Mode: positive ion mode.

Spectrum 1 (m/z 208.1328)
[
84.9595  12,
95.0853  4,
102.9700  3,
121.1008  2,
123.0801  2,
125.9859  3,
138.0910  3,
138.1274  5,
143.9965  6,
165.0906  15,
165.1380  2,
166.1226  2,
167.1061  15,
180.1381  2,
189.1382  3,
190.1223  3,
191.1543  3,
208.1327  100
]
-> Precursor loses H2O to 190.1223, CO to 180.1381, C2H2O to 166.1226. Tentative composition C12H18NO2+. This scan alone may not settle the call. Elutes at 310 s.

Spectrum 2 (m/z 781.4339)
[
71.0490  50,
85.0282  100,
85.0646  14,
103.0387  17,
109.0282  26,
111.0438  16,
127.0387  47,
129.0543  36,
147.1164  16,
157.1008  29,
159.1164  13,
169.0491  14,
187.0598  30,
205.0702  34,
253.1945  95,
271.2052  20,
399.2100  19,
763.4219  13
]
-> Precursor loses H2O to 763.4219. Assigned ions: 253.1945 C19H25+, 85.0282 C4H5O2+. Ion C41H65O14+, likely [M+H]+ of C41H64O14; structure open. Likely class: Steroids and steroid derivatives. Elutes at 311 s.

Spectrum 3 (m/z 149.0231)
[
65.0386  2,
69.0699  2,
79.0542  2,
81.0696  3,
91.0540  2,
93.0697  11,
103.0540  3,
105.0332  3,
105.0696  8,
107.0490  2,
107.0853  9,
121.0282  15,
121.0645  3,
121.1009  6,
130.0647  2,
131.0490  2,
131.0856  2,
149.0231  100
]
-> Precursor loses CO to 121.0282, CO2 to 105.0332. Fragment formulas: 121.0282 C7H5O2+, 105.0332 C7H5O+. The ion is C8H5O3+. Elutes at 311 s.

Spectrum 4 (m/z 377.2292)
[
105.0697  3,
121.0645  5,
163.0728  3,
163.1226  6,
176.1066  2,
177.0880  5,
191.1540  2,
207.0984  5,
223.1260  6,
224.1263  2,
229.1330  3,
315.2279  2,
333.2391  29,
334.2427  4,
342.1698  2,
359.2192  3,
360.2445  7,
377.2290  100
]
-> Precursor loses CO2 to 333.2391. Ion C20H34NaO5+, likely [M+Na]+ of C20H34O5; structure open. This ion alone may not settle the call. Elutes at 311 s.

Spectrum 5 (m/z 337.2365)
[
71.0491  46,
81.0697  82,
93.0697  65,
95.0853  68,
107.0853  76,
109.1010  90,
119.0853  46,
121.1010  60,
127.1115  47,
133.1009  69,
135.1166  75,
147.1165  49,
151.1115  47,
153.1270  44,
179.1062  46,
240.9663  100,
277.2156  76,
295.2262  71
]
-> Precursor loses C2H2O to 295.2262, C2H4O2 to 277.2156. Fragments: 277.2156 C18H29O2+, 109.1010 C8H13+, 107.0853 C8H11+, 81.0697 C6H9+. The ion is C20H33O4+. Elutes at 312 s.

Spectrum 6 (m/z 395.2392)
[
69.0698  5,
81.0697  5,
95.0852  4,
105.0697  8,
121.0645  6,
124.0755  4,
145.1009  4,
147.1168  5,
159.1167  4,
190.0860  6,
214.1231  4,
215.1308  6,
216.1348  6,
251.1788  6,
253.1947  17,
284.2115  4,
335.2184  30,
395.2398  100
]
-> Precursor loses C2H4O2 to 335.2184. Main product ions: 335.2184 C18H32NaO4+, 253.1947 C19H25+. Tentative composition C20H36NaO6+. Elutes at 314 s.

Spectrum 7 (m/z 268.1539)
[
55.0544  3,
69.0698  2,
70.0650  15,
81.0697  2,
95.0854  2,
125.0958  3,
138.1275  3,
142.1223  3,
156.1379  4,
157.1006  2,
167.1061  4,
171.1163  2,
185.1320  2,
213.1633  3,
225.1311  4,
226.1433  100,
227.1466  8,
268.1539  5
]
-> Precursor loses C2H2O to 226.1433. Tentative composition C14H22NO4+. This ion alone may not settle the call. Elutes at 314 s.

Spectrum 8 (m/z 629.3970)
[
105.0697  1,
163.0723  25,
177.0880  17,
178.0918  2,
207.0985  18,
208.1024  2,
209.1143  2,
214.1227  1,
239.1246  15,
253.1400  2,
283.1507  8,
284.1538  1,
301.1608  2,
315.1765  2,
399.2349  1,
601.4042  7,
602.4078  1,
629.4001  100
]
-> Ion C31H54N6NaO6+, likely [M+Na]+ of C31H54N6O6; structure open. This ion alone may not settle the call. Elutes at 317 s.

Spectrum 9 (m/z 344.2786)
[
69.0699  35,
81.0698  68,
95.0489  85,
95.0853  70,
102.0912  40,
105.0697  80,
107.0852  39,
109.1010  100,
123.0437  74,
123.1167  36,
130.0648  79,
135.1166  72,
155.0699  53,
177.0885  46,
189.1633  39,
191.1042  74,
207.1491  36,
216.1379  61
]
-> Main product ions: 135.1166 C10H15+, 123.0437 C7H7O2+, 109.1010 C8H13+, 105.0697 C8H9+, 95.0853 C7H11+, 95.0489 C6H7O+. Tentative composition C19H38NO4+. Elutes at 317 s.

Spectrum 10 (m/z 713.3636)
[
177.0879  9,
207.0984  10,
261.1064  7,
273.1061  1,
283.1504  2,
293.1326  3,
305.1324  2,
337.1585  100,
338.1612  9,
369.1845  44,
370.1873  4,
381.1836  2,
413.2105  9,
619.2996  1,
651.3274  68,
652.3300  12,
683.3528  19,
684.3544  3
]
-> Precursor loses CH2O to 683.3528. Formula: undetermined. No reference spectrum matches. Elutes at 319 s.

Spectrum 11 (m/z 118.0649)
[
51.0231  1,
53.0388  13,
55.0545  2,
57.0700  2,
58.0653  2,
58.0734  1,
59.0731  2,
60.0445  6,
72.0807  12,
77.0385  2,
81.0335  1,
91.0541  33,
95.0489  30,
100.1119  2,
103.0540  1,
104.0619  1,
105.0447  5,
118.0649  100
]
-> Precursor loses HCN to 91.0541. Fragment formulas: 91.0541 C7H7+, 53.0388 C4H5+. The ion is C8H8N+. Elutes at 319 s.

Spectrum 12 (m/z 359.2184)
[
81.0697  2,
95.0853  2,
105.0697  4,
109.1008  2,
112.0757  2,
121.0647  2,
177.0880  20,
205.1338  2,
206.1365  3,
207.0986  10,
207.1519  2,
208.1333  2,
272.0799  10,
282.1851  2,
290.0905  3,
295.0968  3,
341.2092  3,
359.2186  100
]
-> Peaks explained: 207.0986 C10H16NaO3+, 177.0880 C9H14NaO2+. Ion C20H32NaO4+, likely [M+Na]+ of C20H32O4; structure open. Elutes at 323 s.
Structure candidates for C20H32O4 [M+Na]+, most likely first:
- Prostaglandin A1, CCCCCC(O)C=CC1C=CC(=O)C1CCCCCCC(=O)O (0.35)
- PGB1, CCCCCC(O)C=CC1=C(CCCCCCC(=O)O)C(=O)CC1 (0.05)
- not listed (0.60)

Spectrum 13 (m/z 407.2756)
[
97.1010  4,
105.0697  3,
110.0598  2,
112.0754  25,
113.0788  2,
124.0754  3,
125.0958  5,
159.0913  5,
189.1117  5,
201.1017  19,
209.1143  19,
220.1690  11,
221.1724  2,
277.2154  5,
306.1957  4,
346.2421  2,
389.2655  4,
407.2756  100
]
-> Precursor loses H2O to 389.2655. By mass alone: 159.0913 C10H11N2+, 125.0958 C8H13O+, 124.0754 C7H10NO+, 112.0754 C6H10NO+, 97.1010 C7H13+. Possible markers: 159.0913 (tryptophan immonium). Candidate ion formulas, none certain: C20H35N6O3+ (score 0.30, explains 84%). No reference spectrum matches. Elutes at 323 s.

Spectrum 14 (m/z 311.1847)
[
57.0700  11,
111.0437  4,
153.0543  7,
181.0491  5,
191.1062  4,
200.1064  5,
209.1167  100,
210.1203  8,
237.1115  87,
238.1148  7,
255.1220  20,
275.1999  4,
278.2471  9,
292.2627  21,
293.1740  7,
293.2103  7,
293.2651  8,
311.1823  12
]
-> Precursor loses C4H8 to 255.1220. Fragments: 237.1115 C13H17O4+, 209.1167 C12H17O3+. Ion C17H27O5+, likely [M+H]+ of C17H26O5; structure open. Elutes at 323 s.

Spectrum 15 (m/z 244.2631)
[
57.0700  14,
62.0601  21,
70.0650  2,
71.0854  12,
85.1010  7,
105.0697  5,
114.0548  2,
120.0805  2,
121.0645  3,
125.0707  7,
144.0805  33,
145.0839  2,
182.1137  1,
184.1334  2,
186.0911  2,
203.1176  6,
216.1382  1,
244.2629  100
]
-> Fragment formulas: 85.1010 C6H13+, 71.0854 C5H11+, 62.0601 C2H8NO+, 57.0700 C4H9+. Tentative composition C15H34NO+. Elutes at 323 s.

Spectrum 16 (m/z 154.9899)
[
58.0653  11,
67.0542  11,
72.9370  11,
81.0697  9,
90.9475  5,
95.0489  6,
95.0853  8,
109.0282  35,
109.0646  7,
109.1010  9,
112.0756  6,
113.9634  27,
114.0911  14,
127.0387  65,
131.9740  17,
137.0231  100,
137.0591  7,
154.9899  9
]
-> Reads as iron adduct ion (FeC4H7N2O+). This scan alone may not settle the call. Elutes at 325 s.

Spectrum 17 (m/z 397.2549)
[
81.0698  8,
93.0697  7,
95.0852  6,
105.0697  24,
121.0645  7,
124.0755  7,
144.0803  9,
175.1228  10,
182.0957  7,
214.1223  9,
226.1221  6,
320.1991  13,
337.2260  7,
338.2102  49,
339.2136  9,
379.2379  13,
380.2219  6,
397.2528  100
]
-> By mass alone: 144.0803 C10H10N+, 124.0755 C7H10NO+, 121.0645 C8H9O+, 105.0697 C8H9+, 81.0698 C6H9+. Formula: undetermined. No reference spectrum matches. Elutes at 327 s.

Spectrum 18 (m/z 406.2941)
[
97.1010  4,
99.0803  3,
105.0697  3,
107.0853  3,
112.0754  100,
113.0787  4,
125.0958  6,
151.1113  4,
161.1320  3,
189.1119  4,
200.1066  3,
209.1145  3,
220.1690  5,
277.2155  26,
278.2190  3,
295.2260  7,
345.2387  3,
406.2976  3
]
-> Tentative composition C24H40NO4+. This ion alone may not settle the call. Elutes at 329 s.

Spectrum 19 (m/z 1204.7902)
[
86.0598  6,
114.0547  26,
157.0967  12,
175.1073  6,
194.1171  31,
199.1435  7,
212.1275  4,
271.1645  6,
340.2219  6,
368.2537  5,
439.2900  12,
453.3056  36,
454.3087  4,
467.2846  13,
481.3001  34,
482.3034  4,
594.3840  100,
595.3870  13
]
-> Ion C60H106N11O14+, likely [2M+NH4]+ of C30H51N5O7; structure open. This ion alone may not settle the call. Elutes at 330 s.

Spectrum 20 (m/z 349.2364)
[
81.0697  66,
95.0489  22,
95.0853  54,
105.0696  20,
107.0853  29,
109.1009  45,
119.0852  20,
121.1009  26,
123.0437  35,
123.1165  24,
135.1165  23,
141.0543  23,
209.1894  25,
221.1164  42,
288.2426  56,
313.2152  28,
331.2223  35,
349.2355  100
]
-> Precursor loses 2 H2O to 313.2152. Peaks explained: 221.1164 C13H17O3+, 109.1009 C8H13+, 95.0853 C7H11+, 81.0697 C6H9+. Ion C21H33O4+, likely [M+H]+ of C21H32O4; structure open. Elutes at 332 s.

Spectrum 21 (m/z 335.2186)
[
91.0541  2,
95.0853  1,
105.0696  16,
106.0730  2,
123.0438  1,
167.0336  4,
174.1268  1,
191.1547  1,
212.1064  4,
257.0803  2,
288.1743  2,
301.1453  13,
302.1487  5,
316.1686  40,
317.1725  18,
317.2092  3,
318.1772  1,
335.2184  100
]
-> Tentative composition C18H32NaO4+. This scan alone may not settle the call. Elutes at 333 s.

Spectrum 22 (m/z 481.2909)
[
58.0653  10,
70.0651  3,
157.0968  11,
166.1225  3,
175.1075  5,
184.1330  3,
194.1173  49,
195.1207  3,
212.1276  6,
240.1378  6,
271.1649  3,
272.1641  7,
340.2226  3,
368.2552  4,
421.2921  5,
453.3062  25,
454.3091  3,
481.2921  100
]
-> By mass alone: 166.1225 C10H16NO+, 157.0968 C7H13N2O2+, 70.0651 C4H8N+, 58.0653 C3H8N+. Formula: undetermined. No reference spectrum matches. Elutes at 335 s.

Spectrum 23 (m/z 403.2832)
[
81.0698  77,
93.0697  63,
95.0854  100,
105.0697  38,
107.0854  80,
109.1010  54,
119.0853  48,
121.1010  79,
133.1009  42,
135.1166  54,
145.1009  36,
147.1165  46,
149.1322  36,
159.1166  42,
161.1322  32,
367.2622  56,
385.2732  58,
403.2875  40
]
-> Precursor loses H2O to 385.2732, 2 H2O to 367.2622. Assigned ions: 107.0854 C8H11+, 95.0854 C7H11+. [M+H]+ of C25H38O4; best candidate, uncertain: terpestacin, CC1=CCC2(C)C(=O)C(O)=C(C(C)CO)C2CC=C(C)C(O)CCC(C)=CCC1. Elutes at 335 s.
Structure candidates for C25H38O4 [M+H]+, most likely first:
- terpestacin, CC1=CCC2(C)C(=O)C(O)=C(C(C)CO)C2CC=C(C)C(O)CCC(C)=CCC1 (0.51)
- not listed (0.49)

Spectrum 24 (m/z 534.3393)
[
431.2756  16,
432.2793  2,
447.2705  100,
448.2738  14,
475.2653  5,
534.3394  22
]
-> Candidate ion formulas, none certain: C23H53NO10P+ (score 0.77, explains 75%). If C23H53NO10P+: fragments: 475.2653 C20H44O10P+, 447.2705 C19H44O9P+, 431.2756 C19H44O8P+. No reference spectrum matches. Elutes at 335 s.

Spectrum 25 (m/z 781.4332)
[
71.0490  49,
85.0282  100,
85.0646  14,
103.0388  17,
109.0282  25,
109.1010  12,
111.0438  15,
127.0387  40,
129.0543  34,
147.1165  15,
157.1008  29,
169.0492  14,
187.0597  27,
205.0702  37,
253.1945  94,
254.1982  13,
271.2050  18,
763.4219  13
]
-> Precursor loses H2O to 763.4219. Ion C41H65O14+, likely [M+H]+ of C41H64O14; structure open. Elutes at 339 s.

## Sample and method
Organism or sample type: Alternaria
MS platform: Q Exactive
Study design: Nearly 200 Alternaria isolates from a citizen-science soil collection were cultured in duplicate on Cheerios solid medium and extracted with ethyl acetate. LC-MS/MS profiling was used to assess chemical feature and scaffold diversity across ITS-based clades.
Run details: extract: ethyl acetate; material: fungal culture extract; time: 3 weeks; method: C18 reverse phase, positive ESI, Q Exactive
Data set: Chemical and Genetic Fungal Diversity
